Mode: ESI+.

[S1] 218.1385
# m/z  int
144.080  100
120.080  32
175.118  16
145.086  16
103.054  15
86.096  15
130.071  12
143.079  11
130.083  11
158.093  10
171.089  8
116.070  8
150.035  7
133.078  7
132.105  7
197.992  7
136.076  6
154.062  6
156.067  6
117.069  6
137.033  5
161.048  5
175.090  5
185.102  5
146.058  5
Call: Ion formula probably C10H20NO4+. RT 2.8 min.

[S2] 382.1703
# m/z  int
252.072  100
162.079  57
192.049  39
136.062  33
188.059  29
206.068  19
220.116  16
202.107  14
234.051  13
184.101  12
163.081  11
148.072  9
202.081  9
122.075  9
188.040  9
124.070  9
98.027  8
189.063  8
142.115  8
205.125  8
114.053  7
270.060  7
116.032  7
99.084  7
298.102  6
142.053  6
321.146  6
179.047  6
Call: Neutral losses: C6H12O6 to 202.107. No confident formula. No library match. RT 2.3 min.

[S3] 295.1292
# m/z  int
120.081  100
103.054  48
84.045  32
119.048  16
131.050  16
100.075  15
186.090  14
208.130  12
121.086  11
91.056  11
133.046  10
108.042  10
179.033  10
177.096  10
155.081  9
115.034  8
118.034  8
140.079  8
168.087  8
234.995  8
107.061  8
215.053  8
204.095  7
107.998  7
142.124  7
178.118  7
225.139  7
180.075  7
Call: Ion C14H19N2O5+, likely [M+H]+ of C14H18N2O5; structure open. Class: Carboxylic acids and derivatives. RT 2.7 min.
Ranked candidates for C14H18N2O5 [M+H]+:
  Glutamylphenylalanine, NC(CCC(=O)NC(Cc1ccccc1)C(=O)O)C(=O)O: 0.28
  other: 0.72
Annotated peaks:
  84.045 = C4H6NO+
  100.075 = C5H10NO+
  103.054 = C8H7+
  107.061 = C6H7N2+
  120.081 = C8H10N+
  131.050 = C9H7O+
  155.081 = C7H11N2O2+
  168.087 = C5H14NO5+
  179.033 = C9H7O4+
  186.090 = C12H12NO+

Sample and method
Organism or sample type: Mus musculus
Instrument: maXis
Preparation in this study: Frozen tissue extracted with methanol-water (7:3), sulfadimethoxine internal standard; reverse phase C18 LC, ESI positive, maXis Impact HD QTOF.
Background: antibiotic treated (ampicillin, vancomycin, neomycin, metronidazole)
Material: colon
Extract: methanol-water (7:3)
Method: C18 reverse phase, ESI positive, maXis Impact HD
Health: healthy
Treatment: gavage of Glycocholic acid
Data set: Antibiotic Mice All Tissue
MassIVE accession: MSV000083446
